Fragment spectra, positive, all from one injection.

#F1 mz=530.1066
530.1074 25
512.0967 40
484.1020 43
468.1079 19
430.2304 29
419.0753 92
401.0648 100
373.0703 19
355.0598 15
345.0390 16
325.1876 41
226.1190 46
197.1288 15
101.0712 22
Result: Neutral losses: H2O to 512.0967, CH2O2 to 484.1020, C5H7NO3 to 401.0648. Fragments with one fitting formula: 101.0712 C4H9N2O+. tR 1.3 min.

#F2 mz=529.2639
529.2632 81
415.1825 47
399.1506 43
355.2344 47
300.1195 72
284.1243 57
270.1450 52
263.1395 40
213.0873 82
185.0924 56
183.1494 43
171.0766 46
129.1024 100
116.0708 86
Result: Fragments with one fitting formula: 171.0766 C7H11N2O3+, 116.0708 C5H10NO2+. tR 1.8 min.

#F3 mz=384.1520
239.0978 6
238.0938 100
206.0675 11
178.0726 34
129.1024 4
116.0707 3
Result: Neutral losses: C6H10O4 to 238.0938. tR 2.0 min.

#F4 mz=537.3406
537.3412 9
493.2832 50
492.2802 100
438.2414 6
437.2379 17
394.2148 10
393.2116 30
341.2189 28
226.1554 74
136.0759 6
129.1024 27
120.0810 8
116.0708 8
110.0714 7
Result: Fragments with one fitting formula: 136.0759 C8H10NO+, 116.0708 C5H10NO2+, 110.0714 C5H8N3+. tR 2.4 min.

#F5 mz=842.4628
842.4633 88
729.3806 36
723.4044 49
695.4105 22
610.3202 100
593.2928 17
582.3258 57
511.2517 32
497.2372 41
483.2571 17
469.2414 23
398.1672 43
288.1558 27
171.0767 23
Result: Fragments with one fitting formula: 171.0767 C7H11N2O3+. tR 2.6 min.

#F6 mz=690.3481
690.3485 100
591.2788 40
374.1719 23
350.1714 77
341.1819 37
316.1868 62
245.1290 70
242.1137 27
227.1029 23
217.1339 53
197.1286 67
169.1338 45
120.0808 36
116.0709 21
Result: Fragments with one fitting formula: 169.1338 C9H17N2O+, 116.0709 C5H10NO2+. tR 2.6 min.

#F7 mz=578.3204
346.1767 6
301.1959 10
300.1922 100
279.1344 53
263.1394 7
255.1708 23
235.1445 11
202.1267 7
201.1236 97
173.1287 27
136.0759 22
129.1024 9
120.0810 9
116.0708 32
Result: Ion C28H44N5O8+, likely [M+H]+ of C28H43N5O8; structure open. tR 2.9 min.
Ranked candidates for C28H43N5O8 [M+H]+: CC(C)CC(NC(=O)C(N)CO)C(=O)NC(C(=O)NC(Cc1ccc(O)cc1)C(=O)N1CCCC1C(=O)O)C(C)C (in silico): 10%; not listed: 90%
Peaks: 116.0708 C5H10NO2+; 136.0759 C8H10NO+; 173.1287 C8H17N2O2+; 201.1236 C9H17N2O3+; 235.1445 C13H19N2O2+; 255.1708 C13H23N2O3+; 263.1394 C14H19N2O3+; 279.1344 C14H19N2O4+; 300.1922 C14H26N3O4+; 346.1767 C18H24N3O4+

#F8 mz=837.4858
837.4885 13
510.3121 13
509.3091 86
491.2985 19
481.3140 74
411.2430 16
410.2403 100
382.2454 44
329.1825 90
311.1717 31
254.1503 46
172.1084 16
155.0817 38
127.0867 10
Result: Ion C38H65N10O11+, likely [M+H]+ of C38H64N10O11; structure open. tR 2.9 min.
Ranked candidates for C38H64N10O11 [M+H]+: CC(C)C(N)C(=O)N1CCCC1C(=O)NCC(=O)NC(C(=O)NCC(=O)NC(C(=O)N1CCCC1C(=O)NCC(=O)NC(C(=O)NCC(=O)O)C(C)C)C(C)C)C(C)C: 46%; not listed: 54%
Peaks: 127.0867 C6H11N2O+; 155.0817 C7H11N2O2+; 172.1084 C7H14N3O2+; 254.1503 C12H20N3O3+; 311.1717 C14H23N4O4+; 837.4885 C38H65N10O11+ precursor

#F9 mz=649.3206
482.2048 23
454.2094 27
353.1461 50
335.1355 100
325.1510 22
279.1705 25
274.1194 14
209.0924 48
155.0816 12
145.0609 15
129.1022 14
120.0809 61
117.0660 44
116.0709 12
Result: Fragments with one fitting formula: 155.0816 C7H11N2O2+, 145.0609 C5H9N2O3+, 117.0660 C4H9N2O2+, 116.0709 C5H10NO2+. tR 3.1 min.

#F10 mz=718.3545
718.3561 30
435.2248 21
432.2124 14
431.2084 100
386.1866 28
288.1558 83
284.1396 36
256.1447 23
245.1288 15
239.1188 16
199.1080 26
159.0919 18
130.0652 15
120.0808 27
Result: Fragments with one fitting formula: 159.0919 C10H11N2+, 130.0652 C9H8N+. Commonly read as 159.0919 (tryptophan immonium), though other structures fit. Ranked ion formulas (unconfirmed): C36H52N3O12+ 0.15. tR 3.7 min.

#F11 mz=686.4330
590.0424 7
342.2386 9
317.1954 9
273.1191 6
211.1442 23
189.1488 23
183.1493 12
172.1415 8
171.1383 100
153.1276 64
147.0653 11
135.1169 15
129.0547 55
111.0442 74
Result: Best ion formula, uncertain: C32H64NO14+. tR 4.8 min.
Ranked candidates for C32H60O14 [M+NH4]+: CCCCCCCC(=O)OCCOCCOCCOCCOCCOCCOCCOCCOCCOC(=O)CCCCC(=O)O: 12%; CCCCC(CC)C(=O)OCCOCCOCCOCCOCCOCCOCCOCCOCCOC(=O)CCCCC(=O)O: 4%; not listed: 84%
Peaks: 111.0442 C6H7O2+; 129.0547 C6H9O3+; 135.1169 C10H15+; 147.0653 C6H11O4+; 153.1276 C10H17O+; 171.1383 C10H19O2+; 189.1488 C10H21O3+; 273.1191 C9H21O9+; 317.1954 C16H29O6+

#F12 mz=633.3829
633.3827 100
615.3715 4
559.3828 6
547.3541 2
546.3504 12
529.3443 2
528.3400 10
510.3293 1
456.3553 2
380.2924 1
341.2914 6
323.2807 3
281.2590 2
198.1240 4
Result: Neutral losses: H2O to 615.3715, C2H2O3 to 559.3828. tR 5.0 min.

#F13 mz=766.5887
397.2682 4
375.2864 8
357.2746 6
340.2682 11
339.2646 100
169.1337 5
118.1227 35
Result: Best ion formula, uncertain: C38H80N5O10+. Another ion of the same compound would help confirm this. tR 5.4 min.
Peaks: 118.1227 C6H16NO+; 169.1337 C9H17N2O+; 339.2646 C19H35N2O3+; 357.2746 C19H37N2O4+; 375.2864 C19H39N2O5+

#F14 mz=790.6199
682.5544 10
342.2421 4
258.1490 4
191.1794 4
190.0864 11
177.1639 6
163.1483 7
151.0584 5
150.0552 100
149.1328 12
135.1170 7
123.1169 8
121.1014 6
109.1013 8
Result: Fragments with one fitting formula: 163.1483 C12H19+, 149.1328 C11H17+, 135.1170 C10H15+, 123.1169 C9H15+, 121.1014 C9H13+, 109.1013 C8H13+. tR 6.8 min.

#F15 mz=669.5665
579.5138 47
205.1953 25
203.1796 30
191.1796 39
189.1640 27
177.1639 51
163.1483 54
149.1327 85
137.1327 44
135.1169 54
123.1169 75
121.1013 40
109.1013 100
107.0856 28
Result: Best ion formula, uncertain: C40H77O7+. tR 7.3 min.
Peaks: 107.0856 C8H11+; 109.1013 C8H13+; 121.1013 C9H13+; 123.1169 C9H15+; 135.1169 C10H15+; 137.1327 C10H17+; 149.1327 C11H17+; 163.1483 C12H19+; 177.1639 C13H21+; 189.1640 C14H21+; 191.1796 C14H23+; 203.1796 C15H23+; 205.1953 C15H25+; 579.5138 C40H67O2+ (loss of H10O5)

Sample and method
Species: Variovorax sp. PDC80
Instrument: Q Exactive
Preparation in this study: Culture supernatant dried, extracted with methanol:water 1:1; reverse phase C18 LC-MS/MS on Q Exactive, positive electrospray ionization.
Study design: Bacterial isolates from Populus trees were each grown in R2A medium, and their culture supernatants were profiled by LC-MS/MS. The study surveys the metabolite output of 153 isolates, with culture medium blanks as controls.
Sample: extract: methanol-water (1:1); medium: R2A; material: culture supernatant; strain: Variovorax sp. PDC80; method: C18 reverse phase, positive mode, Q Exactive
Project: Populus trees 153 microbial isolates
Keywords: Populus tree, Plant-microbiome
